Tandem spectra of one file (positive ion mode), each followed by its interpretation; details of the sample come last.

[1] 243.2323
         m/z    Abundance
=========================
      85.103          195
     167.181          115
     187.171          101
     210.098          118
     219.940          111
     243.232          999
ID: Best ion formula, uncertain: C15H31O2+. A better scan would help confirm this. RT = 430 s

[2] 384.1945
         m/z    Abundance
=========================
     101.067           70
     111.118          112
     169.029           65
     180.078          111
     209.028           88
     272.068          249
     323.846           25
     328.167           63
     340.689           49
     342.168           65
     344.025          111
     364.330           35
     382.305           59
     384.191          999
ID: Best structure, with high confidence: Octocrylene, CCCCC(CC)COC(=O)C(C#N)=C(c1ccccc1)c1ccccc1 (C24H27NO2, [M+Na]+). A better scan would help confirm this. Confidence 0.93. RT = 431 s.
Structure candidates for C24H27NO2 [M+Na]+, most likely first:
  Octocrylene, CCCCC(CC)COC(=O)C(C#N)=C(c1ccccc1)c1ccccc1: 0.93
  something else: 0.07
Fragment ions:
  384.191 = precursor
  328.167 = C21H23NNaO+ (C3H4O lost)
  272.068 = C16H11NNaO2+ (C8H16 lost)
  180.078 = C11H11NNa+
  111.118 = C8H15+

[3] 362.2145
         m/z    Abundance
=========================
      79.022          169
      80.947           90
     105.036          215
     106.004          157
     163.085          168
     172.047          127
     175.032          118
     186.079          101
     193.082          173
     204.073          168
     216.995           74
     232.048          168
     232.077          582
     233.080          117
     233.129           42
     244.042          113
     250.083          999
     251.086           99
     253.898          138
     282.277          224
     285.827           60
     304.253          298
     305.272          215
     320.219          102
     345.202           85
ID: Best ion formula, uncertain: C24H28NO2+. This ion alone may not settle the call. Some main peaks are unassigned, so the spectrum may be mixed. RT = 431 s

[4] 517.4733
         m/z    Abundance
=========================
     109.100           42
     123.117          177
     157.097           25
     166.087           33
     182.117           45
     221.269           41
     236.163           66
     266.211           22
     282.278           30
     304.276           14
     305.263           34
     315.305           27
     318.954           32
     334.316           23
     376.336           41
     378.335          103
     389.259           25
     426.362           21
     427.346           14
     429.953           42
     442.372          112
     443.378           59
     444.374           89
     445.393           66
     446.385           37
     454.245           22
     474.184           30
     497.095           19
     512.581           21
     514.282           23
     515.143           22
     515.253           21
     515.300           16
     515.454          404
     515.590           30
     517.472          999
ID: Ranked ion formulas (unconfirmed): C33H61N2O2+, score 0.41. Low-mass fragments fit 123.117 C9H15+, 109.100 C8H13+. RT = 433 s

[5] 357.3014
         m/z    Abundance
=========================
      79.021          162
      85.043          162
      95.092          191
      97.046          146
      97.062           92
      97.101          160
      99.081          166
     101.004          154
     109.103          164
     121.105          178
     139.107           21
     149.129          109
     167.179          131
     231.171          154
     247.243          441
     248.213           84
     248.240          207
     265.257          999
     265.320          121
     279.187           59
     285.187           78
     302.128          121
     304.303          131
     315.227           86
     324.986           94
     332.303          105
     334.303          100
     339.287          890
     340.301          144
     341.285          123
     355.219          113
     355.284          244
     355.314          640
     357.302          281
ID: Ion formula C21H41O4+; adduct and structure open. Some main peaks are unassigned, so the spectrum may be mixed. RT = 438 s

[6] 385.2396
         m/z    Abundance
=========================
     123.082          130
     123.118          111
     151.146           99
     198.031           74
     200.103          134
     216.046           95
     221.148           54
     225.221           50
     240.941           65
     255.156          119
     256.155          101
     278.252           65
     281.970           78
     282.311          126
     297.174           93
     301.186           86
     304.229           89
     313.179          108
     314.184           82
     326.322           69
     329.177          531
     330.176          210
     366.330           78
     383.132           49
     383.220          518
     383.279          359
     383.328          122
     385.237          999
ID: Best ion formula, uncertain: C24H33O4+. A better scan would help confirm this. RT = 438 s

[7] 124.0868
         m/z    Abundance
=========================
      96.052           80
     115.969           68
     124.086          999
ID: Best ion formula, uncertain: C6H10N3+. A better scan would help confirm this. RT = 440 s

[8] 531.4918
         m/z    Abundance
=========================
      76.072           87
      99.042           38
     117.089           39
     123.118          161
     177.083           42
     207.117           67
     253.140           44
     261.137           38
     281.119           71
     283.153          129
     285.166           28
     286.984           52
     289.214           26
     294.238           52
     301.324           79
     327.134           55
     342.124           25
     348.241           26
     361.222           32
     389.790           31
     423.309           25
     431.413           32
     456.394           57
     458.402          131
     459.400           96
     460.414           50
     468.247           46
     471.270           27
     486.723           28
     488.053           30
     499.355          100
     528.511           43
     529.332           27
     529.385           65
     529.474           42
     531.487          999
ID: Best ion formula, uncertain: C34H63N2O2+. A better scan would help confirm this. RT = 445 s

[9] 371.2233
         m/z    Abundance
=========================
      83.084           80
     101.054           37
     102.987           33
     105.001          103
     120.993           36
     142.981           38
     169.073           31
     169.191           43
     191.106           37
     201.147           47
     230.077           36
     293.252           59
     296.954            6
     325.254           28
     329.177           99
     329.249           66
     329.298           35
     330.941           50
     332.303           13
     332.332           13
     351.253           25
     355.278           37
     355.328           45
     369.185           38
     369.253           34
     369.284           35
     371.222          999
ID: Best ion formula, uncertain: C23H31O4+. A better scan would help confirm this. RT = 447 s

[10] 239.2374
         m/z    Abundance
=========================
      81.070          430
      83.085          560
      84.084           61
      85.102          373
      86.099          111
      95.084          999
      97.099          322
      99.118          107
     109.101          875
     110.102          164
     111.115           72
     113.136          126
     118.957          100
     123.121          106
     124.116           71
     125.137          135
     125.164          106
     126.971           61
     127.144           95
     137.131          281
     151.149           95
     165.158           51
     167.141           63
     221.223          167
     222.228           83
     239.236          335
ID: Ion formula C16H31O+; adduct and structure open. A better scan would help confirm this. RT = 451 s

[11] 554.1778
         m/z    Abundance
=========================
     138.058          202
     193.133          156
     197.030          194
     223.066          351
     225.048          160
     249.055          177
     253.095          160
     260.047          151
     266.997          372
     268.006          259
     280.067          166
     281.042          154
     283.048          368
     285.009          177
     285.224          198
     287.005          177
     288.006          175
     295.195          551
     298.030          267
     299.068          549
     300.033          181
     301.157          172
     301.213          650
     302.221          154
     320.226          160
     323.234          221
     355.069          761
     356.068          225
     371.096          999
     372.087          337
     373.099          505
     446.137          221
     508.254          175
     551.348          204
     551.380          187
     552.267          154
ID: Likely siloxane background ion. A better scan would help confirm this. Confidence 0.93. RT = 451 s

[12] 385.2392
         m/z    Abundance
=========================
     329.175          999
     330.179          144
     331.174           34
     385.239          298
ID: Best ion formula, uncertain: C24H33O4+. A better scan would help confirm this. Confidence 0.78. RT = 452 s.
Fragment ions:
  385.239 = precursor
  329.175 = C20H25O4+ (C4H8 lost)

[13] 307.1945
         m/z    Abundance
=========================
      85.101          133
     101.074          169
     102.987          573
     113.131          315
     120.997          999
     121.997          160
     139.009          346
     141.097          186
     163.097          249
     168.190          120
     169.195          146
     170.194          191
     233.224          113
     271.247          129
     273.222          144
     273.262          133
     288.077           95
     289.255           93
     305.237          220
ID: Ion formula C15H31O4S+; adduct and structure open. A better scan would help confirm this. Some main peaks are unassigned, so the spectrum may be mixed. RT = 454 s

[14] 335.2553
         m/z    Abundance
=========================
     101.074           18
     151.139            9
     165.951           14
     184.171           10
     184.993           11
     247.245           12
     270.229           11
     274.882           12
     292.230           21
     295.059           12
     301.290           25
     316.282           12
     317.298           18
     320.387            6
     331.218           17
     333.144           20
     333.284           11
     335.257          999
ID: Best ion formula, uncertain: C19H36NaO3+. This ion alone may not settle the call. RT = 454 s

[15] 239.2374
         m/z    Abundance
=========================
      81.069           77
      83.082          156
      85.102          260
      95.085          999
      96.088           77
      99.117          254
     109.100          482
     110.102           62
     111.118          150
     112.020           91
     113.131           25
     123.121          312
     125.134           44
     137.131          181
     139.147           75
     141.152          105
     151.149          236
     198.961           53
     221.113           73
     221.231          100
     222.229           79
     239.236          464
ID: Ion C16H31O+, likely [M+H-H2O]+ of C16H32O2; structure open. Likely class: Fatty Acyls. A better scan would help confirm this. Confidence 0.89. RT = 455 s.
Structure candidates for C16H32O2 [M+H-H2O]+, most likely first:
  Palmitic acid, CCCCCCCCCCCCCCCC(=O)O: 0.30
  1-hydroxyhexadecan-4-one, CCCCCCCCCCCCC(=O)CCCO: 0.04
  something else: 0.66
Fragment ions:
  239.236 = precursor
  151.149 = C11H19+ (C5H12O lost)
  139.147 = C10H19+ (C6H12O lost)
  111.118 = C8H15+ (C8H16O lost)
  99.117 = C7H15+ (C9H16O lost)
  95.085 = C7H11+ (C9H20O lost)

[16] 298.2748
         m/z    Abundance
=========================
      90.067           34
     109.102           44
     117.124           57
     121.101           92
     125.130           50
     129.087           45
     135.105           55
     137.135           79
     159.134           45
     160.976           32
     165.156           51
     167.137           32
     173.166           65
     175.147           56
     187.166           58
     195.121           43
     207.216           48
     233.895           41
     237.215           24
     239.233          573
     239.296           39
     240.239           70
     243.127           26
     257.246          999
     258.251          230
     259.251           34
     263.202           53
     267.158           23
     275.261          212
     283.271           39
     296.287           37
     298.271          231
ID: Ion formula C18H36NO2+; adduct and structure open. A better scan would help confirm this. RT = 455 s

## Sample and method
Species: Homo sapiens
Mass spectrometer: maXis
Study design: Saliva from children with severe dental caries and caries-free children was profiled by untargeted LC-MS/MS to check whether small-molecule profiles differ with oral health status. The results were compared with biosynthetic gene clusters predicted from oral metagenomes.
Extract: methanol-water (4:1)
Method: C18 reverse phase, ESI positive, maXis
Material: saliva
Clinical group: healthy, caries free
Dentition stage: Primary
Data set: Children Saliva
